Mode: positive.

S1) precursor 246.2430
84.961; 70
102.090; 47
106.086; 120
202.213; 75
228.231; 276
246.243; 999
Ion formula C14H32NO2+; adduct and structure open. Retention 4.5 min.

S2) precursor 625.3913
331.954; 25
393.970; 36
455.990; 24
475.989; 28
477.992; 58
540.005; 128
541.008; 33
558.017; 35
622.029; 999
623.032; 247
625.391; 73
Tentative composition C34H57O10+. The call may need more than this one scan. Much of the strong signal is not assigned to this ion. Retention 6.7 min.

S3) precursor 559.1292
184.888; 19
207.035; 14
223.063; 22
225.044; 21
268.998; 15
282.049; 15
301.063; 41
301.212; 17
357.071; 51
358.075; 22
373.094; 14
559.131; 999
Reads as siloxane background ion. A better scan would help confirm this. Retention 8.4 min.

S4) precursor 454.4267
82.065; 37
85.100; 51
93.072; 87
97.099; 35
111.117; 34
121.102; 173 <C9H13+>
138.128; 682 <C9H16N+>
139.121; 40
166.123; 908 <C10H16NO+>
167.125; 83
184.134; 541 <C10H18NO2+>
268.302; 253
269.307; 59
270.315; 999 <C18H40N+>
271.318; 324
272.320; 36
408.421; 370 <C27H54NO+ (loss of CH2O2)>
409.423; 95
436.417; 303 <C28H54NO2+ (loss of H2O)>
437.419; 73
438.422; 50
Tentatively 10-(octadecylamino)-10-oxodecanoic acid, CCCCCCCCCCCCCCCCCCNC(=O)CCCCCCCCC(=O)O or a related isomer (C28H55NO3, [M+H]+). Likely class: Fatty Acyls. Retention 9.1 min.
Possible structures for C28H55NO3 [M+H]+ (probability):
  10-(octadecylamino)-10-oxodecanoic acid, CCCCCCCCCCCCCCCCCCNC(=O)CCCCCCCCC(=O)O, p=0.69
  not listed, p=0.31

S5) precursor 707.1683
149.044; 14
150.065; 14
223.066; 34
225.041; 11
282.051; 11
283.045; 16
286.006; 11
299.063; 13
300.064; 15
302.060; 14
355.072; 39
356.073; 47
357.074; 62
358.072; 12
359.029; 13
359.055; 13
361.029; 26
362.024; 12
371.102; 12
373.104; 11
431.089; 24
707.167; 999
Reads as siloxane background ion. A better scan would help confirm this. Retention 9.5 min.

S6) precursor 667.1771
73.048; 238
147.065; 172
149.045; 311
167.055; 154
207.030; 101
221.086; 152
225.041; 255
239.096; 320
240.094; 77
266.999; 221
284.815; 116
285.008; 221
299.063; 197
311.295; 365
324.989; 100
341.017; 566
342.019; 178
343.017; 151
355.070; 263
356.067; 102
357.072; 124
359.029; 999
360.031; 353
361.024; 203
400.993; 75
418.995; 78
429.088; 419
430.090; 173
Reads as siloxane background ion. Retention 9.5 min.

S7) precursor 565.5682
80.946; 81
281.297; 129
282.278; 823 <C18H36NO+>
283.285; 231
284.291; 48
284.816; 75
299.306; 201 <C18H39N2O+>
300.309; 67
309.324; 240
310.311; 999 <C20H40NO+>
311.315; 215
312.318; 43
327.337; 392 <C20H43N2O+>
328.343; 80
562.400; 49
565.567; 116 <C36H73N2O2+ (precursor)>
Tentative composition C36H73N2O2+. The call may need more than this one scan. Retention 9.6 min.
Possible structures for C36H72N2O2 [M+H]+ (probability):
  N-[2-(hexadecanoylamino)ethyl]octadecanamide, CCCCCCCCCCCCCCCCCC(=O)NCCNC(=O)CCCCCCCCCCCCCCC, p=0.11
  CCCCCCCCCCCCCCCC(=O)NCCN(CC)C(=O)CCCCCCCCCCCCCCC (in silico), p=0.05
  not listed, p=0.84

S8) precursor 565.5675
281.296; 160 <C18H37N2+>
282.279; 999 <C18H36NO+>
283.284; 186
299.306; 221 <C18H39N2O+>
300.309; 68
309.327; 194 <C20H41N2+>
310.311; 982 <C20H40NO+>
311.315; 217
327.336; 243 <C20H43N2O+>
328.340; 46
565.569; 102 <C36H73N2O2+ (precursor)>
[M+H]+ of C36H72N2O2; probably N-[2-(hexadecanoylamino)ethyl]octadecanamide, CCCCCCCCCCCCCCCCCC(=O)NCCNC(=O)CCCCCCCCCCCCCCC or a near isomer. Likely class: Fatty Acyls. Retention 9.7 min.
Possible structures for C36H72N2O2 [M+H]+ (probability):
  N-[2-(hexadecanoylamino)ethyl]octadecanamide, CCCCCCCCCCCCCCCCCC(=O)NCCNC(=O)CCCCCCCCCCCCCCC, p=0.73
  not listed, p=0.27

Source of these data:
Mass spectrometer: maXis
Study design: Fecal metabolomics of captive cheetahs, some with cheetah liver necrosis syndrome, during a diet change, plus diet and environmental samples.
Sample: run type: blank
Project: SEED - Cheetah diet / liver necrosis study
